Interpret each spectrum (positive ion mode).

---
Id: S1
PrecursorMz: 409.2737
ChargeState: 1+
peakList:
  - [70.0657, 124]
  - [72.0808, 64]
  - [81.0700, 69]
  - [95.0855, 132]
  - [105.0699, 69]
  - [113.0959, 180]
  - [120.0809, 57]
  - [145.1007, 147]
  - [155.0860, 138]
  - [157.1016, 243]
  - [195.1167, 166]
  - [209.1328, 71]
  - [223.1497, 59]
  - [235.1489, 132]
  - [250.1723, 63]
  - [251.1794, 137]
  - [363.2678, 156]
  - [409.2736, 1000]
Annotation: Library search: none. Formula: undetermined. Precursor loses CH2O2 to 363.2678. By mass alone: 157.1016 C12H13+, 155.0860 C12H11+, 145.1007 C11H13+, 105.0699 C8H9+, 95.0855 C7H11+, 81.0700 C6H9+, 72.0808 C4H10N+, 70.0657 C4H8N+. Retention time: 209 s.

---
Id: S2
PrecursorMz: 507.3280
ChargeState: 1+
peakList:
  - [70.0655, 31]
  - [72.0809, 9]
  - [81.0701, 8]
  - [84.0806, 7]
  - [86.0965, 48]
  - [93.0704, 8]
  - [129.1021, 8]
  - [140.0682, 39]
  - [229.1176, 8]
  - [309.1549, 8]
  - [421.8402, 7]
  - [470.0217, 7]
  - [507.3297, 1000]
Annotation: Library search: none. Formula: undetermined. By mass alone: 129.1021 C6H13N2O+, 93.0704 C7H9+, 86.0965 C5H12N+, 84.0806 C5H10N+, 81.0701 C6H9+, 72.0809 C4H10N+, 70.0655 C4H8N+. Retention time: 204 s.

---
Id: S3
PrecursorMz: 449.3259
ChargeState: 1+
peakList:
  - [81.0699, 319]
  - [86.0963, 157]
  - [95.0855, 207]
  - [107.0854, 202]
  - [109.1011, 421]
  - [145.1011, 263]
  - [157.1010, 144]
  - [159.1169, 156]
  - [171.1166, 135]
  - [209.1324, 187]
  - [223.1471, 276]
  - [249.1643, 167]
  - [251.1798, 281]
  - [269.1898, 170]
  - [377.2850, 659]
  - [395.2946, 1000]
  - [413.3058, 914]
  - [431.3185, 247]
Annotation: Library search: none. Formula: undetermined. Precursor loses 2 H2O to 413.3058, 3 H2O to 395.2946. By mass alone: 159.1169 C12H15+, 157.1010 C12H13+, 145.1011 C11H13+, 109.1011 C8H13+, 107.0854 C8H11+, 95.0855 C7H11+, 86.0963 C5H12N+, 81.0699 C6H9+. Retention time: 204 s.

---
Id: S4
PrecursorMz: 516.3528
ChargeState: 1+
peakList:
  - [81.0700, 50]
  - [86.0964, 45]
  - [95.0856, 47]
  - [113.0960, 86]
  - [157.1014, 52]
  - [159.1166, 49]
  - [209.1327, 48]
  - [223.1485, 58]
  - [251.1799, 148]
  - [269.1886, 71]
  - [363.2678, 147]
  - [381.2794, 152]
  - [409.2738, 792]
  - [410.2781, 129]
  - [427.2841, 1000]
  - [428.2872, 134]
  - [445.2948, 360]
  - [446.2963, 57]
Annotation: Ion C27H50NO8+, likely [M+NH4]+ of C27H46O8; structure open. Retention time: 208 s.

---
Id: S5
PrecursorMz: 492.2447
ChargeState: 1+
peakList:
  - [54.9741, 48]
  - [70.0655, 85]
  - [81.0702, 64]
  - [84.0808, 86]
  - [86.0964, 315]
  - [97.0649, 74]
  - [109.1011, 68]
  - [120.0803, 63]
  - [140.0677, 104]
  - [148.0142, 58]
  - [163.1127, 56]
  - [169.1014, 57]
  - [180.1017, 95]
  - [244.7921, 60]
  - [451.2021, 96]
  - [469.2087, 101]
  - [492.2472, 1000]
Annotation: Ion formula probably C23H34N5O7+. The call may need more than this one scan. Retention time: 202 s.
Ranked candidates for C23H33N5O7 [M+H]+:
- CC(C)C(NC(=O)CN)C(=O)N1CC(O)CC1C(=O)NCC(=O)NC(Cc1ccccc1)C(=O)O (in silico): 0.12
- not listed: 0.88

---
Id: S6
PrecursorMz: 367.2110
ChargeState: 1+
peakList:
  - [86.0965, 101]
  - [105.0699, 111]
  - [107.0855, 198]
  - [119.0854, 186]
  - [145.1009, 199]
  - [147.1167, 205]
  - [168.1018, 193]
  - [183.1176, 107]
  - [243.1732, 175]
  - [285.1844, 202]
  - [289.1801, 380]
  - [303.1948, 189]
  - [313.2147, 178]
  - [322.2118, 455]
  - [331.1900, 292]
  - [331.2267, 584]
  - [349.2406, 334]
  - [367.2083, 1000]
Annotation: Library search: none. Formula: undetermined. Precursor loses 2 H2O to 331.1900, CH2O2 + H2O to 303.1948. By mass alone: 147.1167 C11H15+, 145.1009 C11H13+, 119.0854 C9H11+, 107.0855 C8H11+, 105.0699 C8H9+, 86.0965 C5H12N+. Retention time: 203 s.

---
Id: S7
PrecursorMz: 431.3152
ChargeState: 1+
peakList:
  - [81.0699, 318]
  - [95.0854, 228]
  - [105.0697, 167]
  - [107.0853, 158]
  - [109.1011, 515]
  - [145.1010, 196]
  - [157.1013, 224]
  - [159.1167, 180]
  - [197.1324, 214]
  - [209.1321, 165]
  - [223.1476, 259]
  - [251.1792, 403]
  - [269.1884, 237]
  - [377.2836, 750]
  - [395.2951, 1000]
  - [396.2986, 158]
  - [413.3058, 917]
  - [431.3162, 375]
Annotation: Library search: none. Formula: undetermined. Precursor loses H2O to 413.3058, 2 H2O to 395.2951, 3 H2O to 377.2836. By mass alone: 159.1167 C12H15+, 157.1013 C12H13+, 145.1010 C11H13+, 109.1011 C8H13+, 107.0853 C8H11+, 105.0697 C8H9+, 95.0854 C7H11+, 81.0699 C6H9+. Retention time: 204 s.

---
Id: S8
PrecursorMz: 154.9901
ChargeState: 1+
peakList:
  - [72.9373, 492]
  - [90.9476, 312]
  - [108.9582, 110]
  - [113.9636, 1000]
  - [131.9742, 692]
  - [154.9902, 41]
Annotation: Reads as inorganic or metal-containing ion. Retention time: 206 s.

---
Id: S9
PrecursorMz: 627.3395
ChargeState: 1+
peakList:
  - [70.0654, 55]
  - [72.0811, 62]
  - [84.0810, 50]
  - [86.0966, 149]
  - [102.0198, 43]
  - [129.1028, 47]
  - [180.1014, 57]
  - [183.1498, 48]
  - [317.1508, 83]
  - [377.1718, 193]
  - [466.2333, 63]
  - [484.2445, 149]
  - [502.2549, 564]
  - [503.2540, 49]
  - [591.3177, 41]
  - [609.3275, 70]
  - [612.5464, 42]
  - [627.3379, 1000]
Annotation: Ion C33H47N4O8+, likely [M+H]+ of C33H46N4O8; structure open. Likely class: Tetrapyrroles and derivatives. This scan alone may not settle the call. Retention time: 208 s.

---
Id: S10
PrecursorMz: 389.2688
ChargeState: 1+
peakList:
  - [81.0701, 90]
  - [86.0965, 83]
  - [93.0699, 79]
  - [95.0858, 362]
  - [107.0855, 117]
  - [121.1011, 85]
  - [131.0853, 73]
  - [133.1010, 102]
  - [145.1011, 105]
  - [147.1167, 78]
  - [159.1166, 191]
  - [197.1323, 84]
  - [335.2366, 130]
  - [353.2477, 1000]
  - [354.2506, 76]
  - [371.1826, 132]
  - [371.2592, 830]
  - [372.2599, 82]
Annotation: [M+H-2H2O]+ of C24H40O6; probably CC(CCC(=O)O)C1CCC2C3C(O)C(O)C4CC(O)CCC4(C)C3CC(O)C12C or a near isomer. Likely class: Steroids and steroid derivatives. Retention time: 202 s.
Ranked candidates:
- 3beta,7alpha,12alpha-Trihydroxychol-5-en-24-oic Acid, CC(CCC(=O)O)C1CCC2C3C(O)C=C4CC(O)CCC4(C)C3CC(O)C12C as [M+H-H2O]+: 0.11
- CC(CCC(=O)O)C1CCC2C3C(O)C(O)C4CC(O)CCC4(C)C3CC(O)C12C as [M+H-2H2O]+: 0.05
- CC(CCC(=O)O)C1CCC2C3C(=O)C(O)C4CC(O)CCC4(C)C3CCC12C as [M+H-H2O]+: 0.04
- not listed: 0.80

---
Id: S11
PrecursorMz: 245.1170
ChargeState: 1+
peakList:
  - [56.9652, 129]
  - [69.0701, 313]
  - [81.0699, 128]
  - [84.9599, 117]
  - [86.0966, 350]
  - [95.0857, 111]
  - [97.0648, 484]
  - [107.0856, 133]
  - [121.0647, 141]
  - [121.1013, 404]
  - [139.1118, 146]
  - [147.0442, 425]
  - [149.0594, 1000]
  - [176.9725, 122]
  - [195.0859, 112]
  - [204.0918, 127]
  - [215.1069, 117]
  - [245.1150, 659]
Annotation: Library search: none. Formula: undetermined. Precursor loses CH2O to 215.1069. By mass alone: 139.1118 C9H15O+, 121.1013 C9H13+, 121.0647 C8H9O+, 107.0856 C8H11+, 97.0648 C6H9O+, 86.0966 C5H12N+, 81.0699 C6H9+, 69.0701 C5H9+. Retention time: 201 s.

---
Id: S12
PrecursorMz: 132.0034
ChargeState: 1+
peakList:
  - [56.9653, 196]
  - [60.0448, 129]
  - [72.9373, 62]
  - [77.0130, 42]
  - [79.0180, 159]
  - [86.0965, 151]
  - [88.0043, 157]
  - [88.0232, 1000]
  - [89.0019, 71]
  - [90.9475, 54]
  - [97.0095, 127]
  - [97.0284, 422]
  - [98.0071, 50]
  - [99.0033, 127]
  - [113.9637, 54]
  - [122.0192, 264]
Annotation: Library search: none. Formula: undetermined. Retention time: 210 s.

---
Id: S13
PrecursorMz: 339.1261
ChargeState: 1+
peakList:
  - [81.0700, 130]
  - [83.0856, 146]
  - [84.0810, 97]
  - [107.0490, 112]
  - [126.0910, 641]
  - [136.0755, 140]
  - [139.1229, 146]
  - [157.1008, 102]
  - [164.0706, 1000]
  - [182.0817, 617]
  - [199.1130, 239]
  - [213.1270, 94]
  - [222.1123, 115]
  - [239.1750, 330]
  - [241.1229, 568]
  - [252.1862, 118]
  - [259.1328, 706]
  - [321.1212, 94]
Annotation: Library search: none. Formula: undetermined. By mass alone: 157.1008 C12H13+, 139.1229 C8H15N2+, 136.0755 C8H10NO+, 107.0490 C7H7O+, 84.0810 C5H10N+, 83.0856 C6H11+, 81.0700 C6H9+. Retention time: 209 s.

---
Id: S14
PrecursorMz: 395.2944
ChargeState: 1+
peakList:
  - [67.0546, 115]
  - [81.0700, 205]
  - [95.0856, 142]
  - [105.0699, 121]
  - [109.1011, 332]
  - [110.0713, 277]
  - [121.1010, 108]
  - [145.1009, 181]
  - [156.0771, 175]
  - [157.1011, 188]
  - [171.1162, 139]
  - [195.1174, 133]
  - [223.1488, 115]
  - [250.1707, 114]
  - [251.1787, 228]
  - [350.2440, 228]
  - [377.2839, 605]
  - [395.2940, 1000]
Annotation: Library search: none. Formula: undetermined. Precursor loses H2O to 377.2839. By mass alone: 171.1162 C13H15+, 157.1011 C12H13+, 145.1009 C11H13+, 110.0713 C5H8N3+, 109.1011 C8H13+, 105.0699 C8H9+, 95.0856 C7H11+, 81.0700 C6H9+. Retention time: 204 s.

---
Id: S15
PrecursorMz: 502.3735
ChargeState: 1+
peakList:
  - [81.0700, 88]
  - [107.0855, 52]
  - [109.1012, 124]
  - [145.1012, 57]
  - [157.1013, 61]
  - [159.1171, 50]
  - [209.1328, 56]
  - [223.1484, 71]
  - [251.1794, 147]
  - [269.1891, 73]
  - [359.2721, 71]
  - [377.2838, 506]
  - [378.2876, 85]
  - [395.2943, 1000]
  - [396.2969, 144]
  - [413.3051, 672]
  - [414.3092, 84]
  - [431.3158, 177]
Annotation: Ion C27H52NO7+, likely [M+NH4]+ of C27H48O7; structure open. Some main peaks are unassigned, so the spectrum may be mixed. Retention time: 204 s.

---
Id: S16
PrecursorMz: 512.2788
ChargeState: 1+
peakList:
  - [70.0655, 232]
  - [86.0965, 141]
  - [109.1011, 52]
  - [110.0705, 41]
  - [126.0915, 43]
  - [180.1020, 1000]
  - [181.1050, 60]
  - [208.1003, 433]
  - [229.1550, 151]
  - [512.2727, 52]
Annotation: Ion formula probably C25H42N3O6S+. Retention time: 211 s.

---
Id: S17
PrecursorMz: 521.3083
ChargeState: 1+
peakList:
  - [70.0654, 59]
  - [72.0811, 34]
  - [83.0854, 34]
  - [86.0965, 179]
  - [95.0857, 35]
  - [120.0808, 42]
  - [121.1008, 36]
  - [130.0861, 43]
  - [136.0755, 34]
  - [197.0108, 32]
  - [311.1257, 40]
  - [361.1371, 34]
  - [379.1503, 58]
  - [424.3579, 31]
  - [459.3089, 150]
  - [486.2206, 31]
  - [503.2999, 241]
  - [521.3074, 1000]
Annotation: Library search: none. Formula: undetermined. Precursor loses H2O to 503.2999. By mass alone: 130.0861 C6H12NO2+, 121.1008 C9H13+, 120.0808 C8H10N+, 95.0857 C7H11+, 86.0965 C5H12N+, 83.0854 C6H11+, 72.0811 C4H10N+, 70.0654 C4H8N+. Retention time: 209 s.

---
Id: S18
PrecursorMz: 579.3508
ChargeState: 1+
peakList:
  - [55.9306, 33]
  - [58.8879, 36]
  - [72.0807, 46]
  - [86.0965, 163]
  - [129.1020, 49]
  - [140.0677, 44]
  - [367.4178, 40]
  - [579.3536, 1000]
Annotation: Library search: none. Formula: undetermined. By mass alone: 86.0965 C5H12N+, 72.0807 C4H10N+. Retention time: 211 s.

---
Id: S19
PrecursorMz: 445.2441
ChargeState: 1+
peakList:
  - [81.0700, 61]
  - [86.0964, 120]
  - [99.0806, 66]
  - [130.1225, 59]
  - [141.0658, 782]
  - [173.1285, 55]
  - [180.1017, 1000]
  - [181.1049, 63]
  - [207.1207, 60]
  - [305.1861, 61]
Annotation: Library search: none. Tentative formulas, best first: C23H33N4O5+, score 0.24. By mass alone: 173.1285 C8H17N2O2+, 141.0658 C6H9N2O2+, 99.0806 C6H11O+, 86.0964 C5H12N+, 81.0700 C6H9+. Retention time: 201 s.

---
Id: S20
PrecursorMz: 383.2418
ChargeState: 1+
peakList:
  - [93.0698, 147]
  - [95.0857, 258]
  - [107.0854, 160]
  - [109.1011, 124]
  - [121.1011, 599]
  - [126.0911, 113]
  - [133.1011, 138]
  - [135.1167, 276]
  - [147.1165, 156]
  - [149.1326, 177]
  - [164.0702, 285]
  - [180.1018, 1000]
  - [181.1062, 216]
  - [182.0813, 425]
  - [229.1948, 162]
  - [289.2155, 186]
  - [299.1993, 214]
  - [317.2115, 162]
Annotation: Ion formula probably C21H35O6+. Another ion of the same compound would help confirm this. Retention time: 203 s.

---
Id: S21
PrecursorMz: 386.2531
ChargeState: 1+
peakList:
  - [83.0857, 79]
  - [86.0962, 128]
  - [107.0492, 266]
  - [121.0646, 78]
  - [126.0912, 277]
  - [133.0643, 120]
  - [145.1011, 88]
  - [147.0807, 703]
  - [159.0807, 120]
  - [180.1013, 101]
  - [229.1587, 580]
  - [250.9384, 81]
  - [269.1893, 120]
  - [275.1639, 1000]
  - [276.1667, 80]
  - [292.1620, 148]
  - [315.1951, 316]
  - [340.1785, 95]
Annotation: Ion formula probably C20H36NO6+. Another ion of the same compound would help confirm this. Retention time: 207 s.

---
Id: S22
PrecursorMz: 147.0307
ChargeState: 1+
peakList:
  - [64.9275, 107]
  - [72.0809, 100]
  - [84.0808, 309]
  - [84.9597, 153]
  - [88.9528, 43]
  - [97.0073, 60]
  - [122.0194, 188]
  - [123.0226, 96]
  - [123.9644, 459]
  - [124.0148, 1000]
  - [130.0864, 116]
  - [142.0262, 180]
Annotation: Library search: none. Formula: undetermined. Retention time: 211 s.

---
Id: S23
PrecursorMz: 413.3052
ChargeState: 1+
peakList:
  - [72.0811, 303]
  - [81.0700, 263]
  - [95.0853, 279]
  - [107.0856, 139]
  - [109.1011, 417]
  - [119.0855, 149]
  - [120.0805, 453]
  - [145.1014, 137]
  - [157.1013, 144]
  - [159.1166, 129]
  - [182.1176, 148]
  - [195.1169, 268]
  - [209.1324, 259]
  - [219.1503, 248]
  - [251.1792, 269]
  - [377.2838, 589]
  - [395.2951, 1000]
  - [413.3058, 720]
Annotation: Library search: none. Formula: undetermined. Precursor loses H2O to 395.2951, 2 H2O to 377.2838. By mass alone: 157.1013 C12H13+, 120.0805 C8H10N+, 119.0855 C9H11+, 109.1011 C8H13+, 107.0856 C8H11+, 95.0853 C7H11+, 81.0700 C6H9+, 72.0811 C4H10N+. Retention time: 203 s.

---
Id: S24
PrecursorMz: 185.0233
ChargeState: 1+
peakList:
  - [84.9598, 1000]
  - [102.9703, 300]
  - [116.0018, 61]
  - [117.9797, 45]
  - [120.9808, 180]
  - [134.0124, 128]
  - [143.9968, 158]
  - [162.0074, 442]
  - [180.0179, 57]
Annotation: Likely calcium adduct ion: CaC5H9N2O3+. Retention time: 209 s.

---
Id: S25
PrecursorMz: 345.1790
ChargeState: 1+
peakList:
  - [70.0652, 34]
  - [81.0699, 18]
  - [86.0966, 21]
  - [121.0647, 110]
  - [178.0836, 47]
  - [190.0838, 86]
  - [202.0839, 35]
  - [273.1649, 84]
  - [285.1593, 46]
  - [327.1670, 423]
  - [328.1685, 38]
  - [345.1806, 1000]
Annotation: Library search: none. Formula: undetermined. Precursor loses C2H4O2 to 285.1593. By mass alone: 121.0647 C8H9O+, 70.0652 C4H8N+. Retention time: 203 s.

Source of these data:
Sample origin: Rattus norvegicus
Acquired on: maXis
Study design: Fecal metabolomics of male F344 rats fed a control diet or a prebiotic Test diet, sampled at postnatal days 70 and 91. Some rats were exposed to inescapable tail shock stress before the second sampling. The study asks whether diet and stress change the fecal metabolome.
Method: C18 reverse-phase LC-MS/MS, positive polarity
Material: feces
Project: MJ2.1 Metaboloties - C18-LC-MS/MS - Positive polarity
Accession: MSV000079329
